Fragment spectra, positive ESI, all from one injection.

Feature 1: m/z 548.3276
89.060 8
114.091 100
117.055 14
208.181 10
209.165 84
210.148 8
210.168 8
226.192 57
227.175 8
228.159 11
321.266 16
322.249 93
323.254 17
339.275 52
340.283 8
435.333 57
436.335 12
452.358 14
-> Best ion formula, uncertain: C23H50NO13+. Retention time: 7.7 min.

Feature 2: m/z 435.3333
100.112 27 C6H14N+
111.044 4 C6H7O2+
127.087 4 C6H11N2O+
128.071 9 C6H10NO2+
139.087 9 C7H11N2O+
182.154 30 C11H20NO+
183.158 4
209.165 98 C12H21N2O+
210.150 100 C12H20NO2+
210.168 16
211.153 15
226.192 33 C12H24N3O+
227.195 5
228.160 8 C12H22NO3+
335.245 6 C18H31N4O2+
336.228 22 C18H30N3O3+ loss of C6H13N
337.232 6
435.334 31 C24H43N4O3+ (precursor)
-> Ion C24H43N4O3+, likely [M+H]+ of C24H42N4O3; structure open. Estimated probability 0.75. Retention time: 7.1 min.

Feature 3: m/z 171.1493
72.044 17 C3H6NO+ loss of C6H13N
83.085 6 C6H11+ loss of C3H8N2O
89.071 39 C3H9N2O+ loss of C6H10
113.023 1
128.062 1
143.086 2
143.126 1
156.094 2
171.149 100 C9H19N2O+ (precursor)
-> Ion C9H19N2O+, likely [M+H]+ of C9H18N2O; structure open. Estimated probability 0.89. Retention time: 7.8 min.
Candidates for C9H18N2O [M+H]+, with the chance of each: 3-Cyclohexyl-1,1-dimethylurea, CN(C)C(=O)NC1CCCCC1: 0.28; not listed: 0.72

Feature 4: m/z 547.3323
87.044 14 C4H7O2+
89.060 100 C4H9O2+ (piece *CCOCCO)
107.070 8 C4H11O3+ (piece *OCCOCCO)
117.055 21 C5H9O3+
122.071 10
123.080 5 C8H11O+
133.086 44 C6H13O3+ (piece *CCOCCOCCO)
177.113 5 C8H17O4+ (piece *CCOCCOCCOCCO)
182.154 4
-> [M+H]+ of C24H50O13, probably dodecaethylene glycol, OCCOCCOCCOCCOCCOCCOCCOCCOCCOCCOCCOCCO. Likely class: Organooxygen compounds. Estimated probability 0.82. Retention time: 6.9 min.
Candidates for C24H50O13 [M+H]+, with the chance of each: dodecaethylene glycol, OCCOCCOCCOCCOCCOCCOCCOCCOCCOCCOCCOCCO: 0.82; not listed: 0.18

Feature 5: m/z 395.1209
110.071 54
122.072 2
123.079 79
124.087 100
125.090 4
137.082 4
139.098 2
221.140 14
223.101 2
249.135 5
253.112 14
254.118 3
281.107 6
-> Tentative formulas, best first: C17H23N4O3S2+, score 0.53. Top candidate: [M+H]+ of C17H22N4O3S2. If C17H23N4O3S2+: main product ions: 281.107 C12H17N4O2S+, 253.112 C11H17N4OS+, 249.135 C12H17N4O2+, 124.087 C6H10N3+, 110.071 C5H8N3+. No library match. Retention time: 6.7 min.

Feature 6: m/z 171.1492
72.044 18 C3H6NO+ loss of C6H13N
83.085 5 C6H11+ loss of C3H8N2O
89.071 40 C3H9N2O+ loss of C6H10
113.023 2
143.086 2
143.126 3
156.094 2
171.149 100 C9H19N2O+ (precursor)
-> Ion C9H19N2O+, likely [M+H]+ of C9H18N2O; structure open. Estimated probability 0.89. Retention time: 7.8 min.
Candidates for C9H18N2O [M+H]+, with the chance of each: 3-Cyclohexyl-1,1-dimethylurea, CN(C)C(=O)NC1CCCCC1: 0.28; not listed: 0.72

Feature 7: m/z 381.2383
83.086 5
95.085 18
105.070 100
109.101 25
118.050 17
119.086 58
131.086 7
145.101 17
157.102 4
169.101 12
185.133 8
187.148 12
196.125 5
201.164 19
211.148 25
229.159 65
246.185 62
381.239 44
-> Tentative formulas, best first: C20H33N2O5+, score 0.77. Top candidate: [M+H]+ of C20H32N2O5. If C20H33N2O5+: fragment formulas: 246.185 C16H24NO+, 229.159 C16H21O+, 201.164 C15H21+, 187.148 C14H19+, 185.133 C14H17+, 169.101 C13H13+, 157.102 C12H13+, 145.101 C11H13+, 131.086 C10H11+, 119.086 C9H11+, 118.050 C4H8NO3+, 109.101 C8H13+, 105.070 C8H9+, 95.085 C7H11+, 83.086 C6H11+. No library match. Retention time: 7.8 min.

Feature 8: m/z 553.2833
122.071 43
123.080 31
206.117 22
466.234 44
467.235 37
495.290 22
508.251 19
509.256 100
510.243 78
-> Best ion formula, uncertain: C23H46NaO13+. Another ion of the same compound would help confirm this. Retention time: 7.6 min.

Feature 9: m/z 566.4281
96.081 13 C6H10N+
114.091 62 C6H12NO+
209.165 86 C12H21N2O+
210.168 12
226.192 30 C12H24N3O+
228.160 55 C12H22NO3+
321.265 10 C18H33N4O+
322.249 100 C18H32N3O2+
323.254 25
339.276 34 C18H35N4O2+
341.243 30 C18H33N2O4+
435.333 58 C24H43N4O3+
436.337 21
452.360 11 C24H46N5O3+
453.343 17 C24H45N4O4+
548.417 38 C30H54N5O4+ loss of H2O
549.420 22
566.428 65 C30H56N5O5+ (precursor)
-> Best ion formula, uncertain: C30H56N5O5+. Estimated probability 0.64. Retention time: 7.5 min.
Candidates for C30H55N5O5 [M+H]+, with the chance of each: O=C1CCCCCNC(=O)CCCCCNC(=O)CCCCCNC(=O)CCCCCNC(=O)CCCCCN1: 0.11; N#CCCCCCNC(=O)CCCCCNC(=O)CCCCCNC(=O)CCCCCNC(=O)CCCCCO (in silico): 0.07; not listed: 0.82

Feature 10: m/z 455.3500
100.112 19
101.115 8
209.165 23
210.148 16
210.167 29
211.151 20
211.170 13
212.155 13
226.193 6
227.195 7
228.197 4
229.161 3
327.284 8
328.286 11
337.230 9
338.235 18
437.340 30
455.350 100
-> Best ion formula, uncertain: C24H45N4O4+. What was isolated is the M+2 isotope of that ion. Retention time: 7.2 min.

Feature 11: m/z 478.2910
102.066 9 C3H8N3O+
245.063 4
361.147 16
362.154 2
436.269 4
443.254 4 C25H35N2O5+ loss of H2O + NH3
460.200 4
460.228 6
460.281 91 C25H38N3O5+ loss of H2O
478.292 100 C25H40N3O6+ (precursor)
-> Ion C25H40N3O6+, likely [M+H]+ of C25H39N3O6; structure open. Estimated probability 0.86. Retention time: 7.9 min.

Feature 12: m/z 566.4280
96.081 13 C6H10N+
114.091 58 C6H12NO+
209.165 86 C12H21N2O+
210.168 14
226.192 30 C12H24N3O+
227.176 10 C12H23N2O2+
228.160 53 C12H22NO3+
229.163 9
322.249 100 C18H32N3O2+
323.254 28
339.276 28 C18H35N4O2+
341.243 31 C18H33N2O4+
435.333 52 C24H43N4O3+
436.337 24
452.359 9 C24H46N5O3+
453.357 16 C27H49O5+
548.418 31 C30H54N5O4+ loss of H2O
549.437 21
-> Best ion formula, uncertain: C30H56N5O5+. Estimated probability 0.64. Retention time: 7.6 min.
Candidates for C30H55N5O5 [M+H]+, with the chance of each: O=C1CCCCCNC(=O)CCCCCNC(=O)CCCCCNC(=O)CCCCCNC(=O)CCCCCN1: 0.11; N#CCCCCCNC(=O)CCCCCNC(=O)CCCCCNC(=O)CCCCCNC(=O)CCCCCO (in silico): 0.07; not listed: 0.82

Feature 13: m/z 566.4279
75.969 1
90.895 1
96.080 3 C6H10N+
114.091 9 C6H12NO+
179.139 1 C7H19N2O3+
209.165 13 C12H21N2O+
226.190 2
228.160 10 C12H22NO3+
322.249 11 C18H32N3O2+
340.262 2
341.244 8 C18H33N2O4+
342.252 2
435.340 4
453.351 4
454.336 5
499.694 1
516.495 1
566.428 100 C30H56N5O5+ (precursor)
-> [M+H]+ of C30H55N5O5; best candidate, uncertain: O=C1CCCCCNC(=O)CCCCCNC(=O)CCCCCNC(=O)CCCCCNC(=O)CCCCCN1. A better scan would help confirm this. Estimated probability 0.53. Retention time: 7.7 min.
Candidates for C30H55N5O5 [M+H]+, with the chance of each: O=C1CCCCCNC(=O)CCCCCNC(=O)CCCCCNC(=O)CCCCCNC(=O)CCCCCN1: 0.53; not listed: 0.47

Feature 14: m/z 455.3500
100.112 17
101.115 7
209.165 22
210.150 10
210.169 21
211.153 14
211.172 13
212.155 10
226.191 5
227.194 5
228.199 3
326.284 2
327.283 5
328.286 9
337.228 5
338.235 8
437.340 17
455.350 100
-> Best ion formula, uncertain: C24H45N4O4+. What was isolated is the M+2 isotope of that ion. Retention time: 7.0 min.

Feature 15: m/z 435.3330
100.112 18 C6H14N+
114.091 26 C6H12NO+
128.071 5 C6H10NO2+
139.087 6 C7H11N2O+
182.154 19 C11H20NO+
209.165 100 C12H21N2O+
210.149 65 C12H20NO2+
210.168 17
211.153 11
226.192 39 C12H24N3O+
227.194 6
228.160 7 C12H22NO3+
322.249 41 C18H32N3O2+
323.253 10
335.245 4
336.228 14 C18H30N3O3+ loss of C6H13N
339.276 6 C18H35N4O2+ loss of C6H8O
435.334 38 C24H43N4O3+ (precursor)
-> Ion C24H43N4O3+, likely [M+H]+ of C24H42N4O3; structure open. Estimated probability 0.73. Retention time: 6.7 min.

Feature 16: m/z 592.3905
87.044 13 C4H7O2+
89.060 100 C4H9O2+
90.063 2
99.044 5 C5H7O2+
103.039 36 C4H7O3+
107.071 8 C4H11O3+
117.056 4
122.072 7
124.088 4
131.071 4 C6H11O3+
133.086 60 C6H13O3+
163.076 2
166.124 2
177.113 7
184.075 4
217.134 2
294.944 2
301.811 3
-> Ion C26H58NO13+, likely [M+NH4]+ of C26H54O13; structure open. Likely class: Organooxygen compounds. Estimated probability 0.78. Retention time: 6.9 min.
Candidates for C26H54O13 [M+NH4]+, with the chance of each: CCOCCOCCOCCOCCOCCOCCOCCOCCOCCOCCOCCOCCO: 0.16; OCCOCCOCCOCCOCCOCCCCOCCOCCOCCOCCOCCOCCO: 0.09; not listed: 0.75

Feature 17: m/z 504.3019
59.049 9 C3H7O+
87.044 16 C4H7O2+
89.060 34 C4H9O2+ (piece *CCOCCO)
103.039 2
103.075 2
107.070 3
113.060 3
117.055 100 C5H9O3+
118.058 4
131.070 3
133.086 18 C6H13O3+ (piece *CCOCCOCCO)
161.081 6 C7H13O4+
177.113 2
-> [M+NH4]+ of C21H42O12, probably COC(=O)COCCOCCOCCOCCOCCOCCOCCOCCOCCO. Likely class: Carboxylic acids and derivatives. Estimated probability 0.79. Retention time: 7.3 min.
Candidates for C21H42O12 [M+NH4]+, with the chance of each: COC(=O)COCCOCCOCCOCCOCCOCCOCCOCCOCCO: 0.79; not listed: 0.21

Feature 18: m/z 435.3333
100.113 25
111.044 4
127.087 4 C6H11N2O+
128.071 9 C6H10NO2+
139.087 10 C7H11N2O+
182.154 28 C11H20NO+
183.158 5
209.165 96 C12H21N2O+
210.150 100 C12H20NO2+
210.168 18
211.153 19
226.192 32 C12H24N3O+
227.195 7
228.160 8 C12H22NO3+
335.245 6 C18H31N4O2+
336.228 20 C18H30N3O3+ loss of C6H13N
337.232 7
435.334 32 C24H43N4O3+ (precursor)
-> Ion C24H43N4O3+, likely [M+H]+ of C24H42N4O3; structure open. Estimated probability 0.75. Retention time: 7.1 min.

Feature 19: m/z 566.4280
96.081 13 C6H10N+
114.091 58 C6H12NO+
209.165 81 C12H21N2O+
210.168 11
226.192 31 C12H24N3O+
227.176 11 C12H23N2O2+
228.160 52 C12H22NO3+
321.266 11
322.249 100 C18H32N3O2+
323.255 21
339.276 31 C18H35N4O2+
341.243 30 C18H33N2O4+
435.333 56 C24H43N4O3+
436.337 20
452.360 9 C24H46N5O3+
453.344 15 C24H45N4O4+
548.418 38 C30H54N5O4+ loss of H2O
549.421 17
-> Best ion formula, uncertain: C30H56N5O5+. Estimated probability 0.64. Retention time: 7.4 min.
Candidates for C30H55N5O5 [M+H]+, with the chance of each: O=C1CCCCCNC(=O)CCCCCNC(=O)CCCCCNC(=O)CCCCCNC(=O)CCCCCN1: 0.11; N#CCCCCCNC(=O)CCCCCNC(=O)CCCCCNC(=O)CCCCCNC(=O)CCCCCO (in silico): 0.07; not listed: 0.82

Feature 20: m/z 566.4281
96.081 14 C6H10N+
114.091 61 C6H12NO+
209.165 87 C12H21N2O+
210.169 13
226.192 31 C12H24N3O+
227.176 11 C12H23N2O2+
228.160 55 C12H22NO3+
321.266 11
322.249 100 C18H32N3O2+
323.255 25
339.276 31 C18H35N4O2+
341.243 31 C18H33N2O4+
435.334 55 C24H43N4O3+
436.337 23
452.361 11
453.345 16
548.435 36
549.438 21
-> Best ion formula, uncertain: C30H56N5O5+. Estimated probability 0.64. Retention time: 7.3 min.
Candidates for C30H55N5O5 [M+H]+, with the chance of each: O=C1CCCCCNC(=O)CCCCCNC(=O)CCCCCNC(=O)CCCCCNC(=O)CCCCCN1: 0.11; N#CCCCCCNC(=O)CCCCCNC(=O)CCCCCNC(=O)CCCCCNC(=O)CCCCCO (in silico): 0.07; not listed: 0.82

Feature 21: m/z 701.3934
122.072 100 C8H10O+•
186.156 65
-> [M+Na]+ of C30H62O16, probably HO-PEG15-OH, OCCOCCOCCOCCOCCOCCOCCOCCOCCOCCOCCOCCOCCOCCOCCO. Likely class: Organooxygen compounds. Another ion of the same compound would help confirm this. Estimated probability 0.83. Retention time: 7.8 min.

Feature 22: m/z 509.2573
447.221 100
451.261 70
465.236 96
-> Composition C21H42NaO12+; not identified further. Another ion of the same compound would help confirm this. Retention time: 7.3 min.

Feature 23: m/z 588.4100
117.055 77 C5H9O3+
122.071 100 C6H8N3+
-> [M+Na]+ of C30H55N5O5; best candidate, uncertain: O=C1CCCCCNC(=O)CCCCCNC(=O)CCCCCNC(=O)CCCCCNC(=O)CCCCCN1. Another ion of the same compound would help confirm this. Estimated probability 0.52. Retention time: 7.6 min.

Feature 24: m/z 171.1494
72.044 18 C3H6NO+ loss of C6H13N
83.085 6 C6H11+ loss of C3H8N2O
89.071 38 C3H9N2O+ loss of C6H10
113.024 1
128.062 1
143.086 2
156.094 2
171.149 100 C9H19N2O+ (precursor)
-> Ion C9H19N2O+, likely [M+H]+ of C9H18N2O; structure open. Estimated probability 0.89. Retention time: 7.7 min.
Candidates for C9H18N2O [M+H]+, with the chance of each: 3-Cyclohexyl-1,1-dimethylurea, CN(C)C(=O)NC1CCCCC1: 0.28; not listed: 0.72

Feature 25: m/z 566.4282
96.081 13 C6H10N+
114.091 65 C6H12NO+
209.165 85 C12H21N2O+
210.168 10
226.192 33 C12H24N3O+
227.176 10 C12H23N2O2+
228.160 51 C12H22NO3+
321.265 11 C18H33N4O+
322.249 100 C18H32N3O2+
323.255 21
339.276 31 C18H35N4O2+
341.243 32 C18H33N2O4+
435.334 58 C24H43N4O3+
436.337 19
452.360 11
453.344 17 C24H45N4O4+
548.418 40 C30H54N5O4+ loss of H2O
549.437 16
-> Best ion formula, uncertain: C30H56N5O5+. Estimated probability 0.64. Retention time: 7.4 min.
Candidates for C30H55N5O5 [M+H]+, with the chance of each: O=C1CCCCCNC(=O)CCCCCNC(=O)CCCCCNC(=O)CCCCCNC(=O)CCCCCN1: 0.11; N#CCCCCCNC(=O)CCCCCNC(=O)CCCCCNC(=O)CCCCCNC(=O)CCCCCO (in silico): 0.07; not listed: 0.82

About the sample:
Source given for the study: environmental samples
Acquired on: Q Exactive
Preparation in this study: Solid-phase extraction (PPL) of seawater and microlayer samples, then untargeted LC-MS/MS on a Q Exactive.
Extract: solid-phase extraction (PPL)
Material: total organic matter
Setting: seaspray mesocosm
Project: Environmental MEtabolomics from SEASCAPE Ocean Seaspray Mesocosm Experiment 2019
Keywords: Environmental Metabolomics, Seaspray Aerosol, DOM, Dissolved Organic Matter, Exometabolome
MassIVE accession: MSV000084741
